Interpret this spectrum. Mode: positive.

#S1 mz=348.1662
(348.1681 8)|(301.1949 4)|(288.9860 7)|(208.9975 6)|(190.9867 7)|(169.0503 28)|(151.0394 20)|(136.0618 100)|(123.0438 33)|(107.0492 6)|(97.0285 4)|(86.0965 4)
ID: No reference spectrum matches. Formula: undetermined. By mass alone: 136.0618 C5H6N5+, 123.0438 C7H7O2+, 107.0492 C7H7O+. RT = 32 s

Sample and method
Sample origin: Cucumis melo
Mass spectrometer: Q Exactive
Run details: treatment: Pseudomonas 3610; material: stem 1
Project: bacterized plants
